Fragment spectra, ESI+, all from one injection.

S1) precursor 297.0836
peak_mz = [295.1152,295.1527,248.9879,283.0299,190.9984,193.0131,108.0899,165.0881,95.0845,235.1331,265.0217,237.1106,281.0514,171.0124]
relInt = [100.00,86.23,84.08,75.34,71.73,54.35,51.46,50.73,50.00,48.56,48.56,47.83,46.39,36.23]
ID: Best ion formula, uncertain: C12H13F3N2NaO2+. A better scan would help confirm this. It comes off at 8.3 min.

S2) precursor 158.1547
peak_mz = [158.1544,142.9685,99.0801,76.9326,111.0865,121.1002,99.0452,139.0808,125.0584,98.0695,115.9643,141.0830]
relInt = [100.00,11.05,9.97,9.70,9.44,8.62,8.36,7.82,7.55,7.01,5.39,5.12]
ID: Best ion formula, uncertain: C9H20NO+. It comes off at 9.3 min.

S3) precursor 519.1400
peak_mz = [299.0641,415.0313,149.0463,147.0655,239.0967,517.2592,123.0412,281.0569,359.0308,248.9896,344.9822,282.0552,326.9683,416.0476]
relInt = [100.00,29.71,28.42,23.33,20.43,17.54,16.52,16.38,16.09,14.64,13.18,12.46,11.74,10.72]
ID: Likely siloxane background ion. It comes off at 7.1 min.

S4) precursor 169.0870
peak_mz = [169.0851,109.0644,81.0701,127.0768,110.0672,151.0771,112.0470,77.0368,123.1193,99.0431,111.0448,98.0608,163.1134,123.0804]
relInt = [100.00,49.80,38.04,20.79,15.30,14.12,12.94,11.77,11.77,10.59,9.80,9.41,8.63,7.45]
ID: Mass differences fit H2O to 151.0771, C2H2O to 127.0768. Small ions: 127.0768 C7H11O2+, 111.0448 C6H7O2+, 98.0608 C5H8NO+, 81.0701 C6H9+. Formula: undetermined. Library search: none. It comes off at 9.0 min.

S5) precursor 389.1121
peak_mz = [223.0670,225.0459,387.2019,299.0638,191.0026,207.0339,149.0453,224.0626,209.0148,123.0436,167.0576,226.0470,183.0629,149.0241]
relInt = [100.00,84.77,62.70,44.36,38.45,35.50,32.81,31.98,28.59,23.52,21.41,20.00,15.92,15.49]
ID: Formula: undetermined. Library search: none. It comes off at 9.2 min.

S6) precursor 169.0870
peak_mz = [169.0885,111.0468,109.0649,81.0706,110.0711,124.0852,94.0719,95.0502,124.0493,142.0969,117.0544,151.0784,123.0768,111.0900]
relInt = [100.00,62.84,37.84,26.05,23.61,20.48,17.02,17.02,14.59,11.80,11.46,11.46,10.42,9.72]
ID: Mass differences fit C2H4O2 to 109.0649. Small ions: 117.0544 C5H9O3+, 95.0502 C6H7O+, 81.0706 C6H9+. Formula: undetermined. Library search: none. It comes off at 9.8 min.

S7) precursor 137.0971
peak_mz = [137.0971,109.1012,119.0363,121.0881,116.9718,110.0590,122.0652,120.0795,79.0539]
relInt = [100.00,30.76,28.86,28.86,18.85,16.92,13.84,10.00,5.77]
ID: Mass differences fit CO to 109.1012. Small ions: 109.1012 C8H13+, 79.0539 C6H7+. Formula: undetermined. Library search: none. It comes off at 10.0 min.

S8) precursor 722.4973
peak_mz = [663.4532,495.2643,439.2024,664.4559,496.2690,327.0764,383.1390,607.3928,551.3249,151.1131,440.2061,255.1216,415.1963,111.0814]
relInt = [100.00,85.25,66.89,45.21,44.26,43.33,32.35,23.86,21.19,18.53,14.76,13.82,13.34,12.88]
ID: Small ions: 151.1131 C10H15O+, 111.0814 C7H11O+. Formula: undetermined. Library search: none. It comes off at 9.7 min.

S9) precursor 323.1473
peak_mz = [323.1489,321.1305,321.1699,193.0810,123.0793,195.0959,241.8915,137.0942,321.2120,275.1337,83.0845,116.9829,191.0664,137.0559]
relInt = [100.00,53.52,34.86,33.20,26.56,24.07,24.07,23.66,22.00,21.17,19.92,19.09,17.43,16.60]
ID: Best ion formula, uncertain: C16H20N4NaO2+. A better scan would help confirm this. It comes off at 9.1 min.

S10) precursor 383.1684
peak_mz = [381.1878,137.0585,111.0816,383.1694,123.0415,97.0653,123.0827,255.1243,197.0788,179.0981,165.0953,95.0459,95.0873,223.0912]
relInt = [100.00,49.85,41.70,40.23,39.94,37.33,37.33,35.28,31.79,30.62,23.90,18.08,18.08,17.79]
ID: Best ion formula, uncertain: C19H27O8+. The call may need more than this one scan. Some main peaks are unassigned, so the spectrum may be mixed. It comes off at 9.2 min.

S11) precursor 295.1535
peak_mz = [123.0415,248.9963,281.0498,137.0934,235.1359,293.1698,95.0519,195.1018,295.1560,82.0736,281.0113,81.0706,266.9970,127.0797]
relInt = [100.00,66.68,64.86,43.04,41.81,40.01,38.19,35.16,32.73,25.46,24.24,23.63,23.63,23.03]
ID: Small ions: 81.0706 C6H9+. Formula: undetermined. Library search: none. It comes off at 9.1 min.

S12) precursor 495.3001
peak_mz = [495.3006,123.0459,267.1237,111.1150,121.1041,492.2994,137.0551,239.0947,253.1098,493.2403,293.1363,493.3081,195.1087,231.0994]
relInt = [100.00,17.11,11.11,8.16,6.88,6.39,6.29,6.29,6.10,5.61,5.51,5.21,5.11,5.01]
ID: Ion formula C29H45NaO3P+; adduct and structure open. This ion alone may not settle the call. It comes off at 8.0 min.

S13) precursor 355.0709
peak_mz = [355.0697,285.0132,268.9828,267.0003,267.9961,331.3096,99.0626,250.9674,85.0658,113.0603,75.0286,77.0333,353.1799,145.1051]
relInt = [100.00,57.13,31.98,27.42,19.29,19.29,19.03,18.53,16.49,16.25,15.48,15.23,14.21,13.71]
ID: Small ions: 85.0658 C5H9O+. Formula: undetermined. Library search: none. It comes off at 7.1 min.

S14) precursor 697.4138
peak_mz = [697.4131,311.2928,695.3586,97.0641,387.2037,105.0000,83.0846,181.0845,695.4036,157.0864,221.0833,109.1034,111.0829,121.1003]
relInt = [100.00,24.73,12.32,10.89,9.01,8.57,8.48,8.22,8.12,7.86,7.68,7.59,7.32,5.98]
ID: Formula: undetermined. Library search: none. It comes off at 9.8 min.

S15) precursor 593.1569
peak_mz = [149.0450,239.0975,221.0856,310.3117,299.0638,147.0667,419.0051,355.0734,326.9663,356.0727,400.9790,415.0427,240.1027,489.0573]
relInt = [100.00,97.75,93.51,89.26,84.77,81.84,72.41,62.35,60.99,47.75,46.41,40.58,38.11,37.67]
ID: Formula: undetermined. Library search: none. It comes off at 8.2 min.

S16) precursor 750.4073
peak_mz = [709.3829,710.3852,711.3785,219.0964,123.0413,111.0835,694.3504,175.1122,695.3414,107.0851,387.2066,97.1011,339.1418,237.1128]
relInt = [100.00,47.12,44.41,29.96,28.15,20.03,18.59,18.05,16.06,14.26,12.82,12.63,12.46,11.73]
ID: Small ions: 97.1011 C7H13+. Formula: undetermined. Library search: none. It comes off at 9.7 min.

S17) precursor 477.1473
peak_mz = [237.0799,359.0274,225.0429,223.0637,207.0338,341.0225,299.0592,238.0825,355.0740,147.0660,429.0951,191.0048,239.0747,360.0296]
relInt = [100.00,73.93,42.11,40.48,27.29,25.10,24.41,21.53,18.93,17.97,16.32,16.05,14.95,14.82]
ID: Likely siloxane background ion. It comes off at 7.3 min.

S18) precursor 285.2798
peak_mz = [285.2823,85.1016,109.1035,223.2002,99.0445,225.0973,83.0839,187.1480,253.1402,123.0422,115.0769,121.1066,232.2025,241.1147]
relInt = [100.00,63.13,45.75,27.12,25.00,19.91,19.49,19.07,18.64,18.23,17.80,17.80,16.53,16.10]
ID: Small ions: 85.1016 C6H13+. Formula: undetermined. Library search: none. It comes off at 7.7 min.

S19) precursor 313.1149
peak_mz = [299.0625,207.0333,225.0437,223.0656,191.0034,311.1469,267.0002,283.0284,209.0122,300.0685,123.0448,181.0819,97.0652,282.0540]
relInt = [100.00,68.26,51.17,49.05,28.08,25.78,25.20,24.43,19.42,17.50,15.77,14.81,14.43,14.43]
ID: Formula: undetermined. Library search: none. It comes off at 6.5 min.

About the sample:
Species: Eggerthella lenta
Instrument: maXis
Preparation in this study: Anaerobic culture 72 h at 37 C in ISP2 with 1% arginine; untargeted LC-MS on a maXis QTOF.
Run details: time: 72 h; setting: anaerobic, 37 C; strain: AN51LG; method: maXis; medium: ISP2 with 1% arginine
Study: UCSF E lenta cultures of 30 isolates
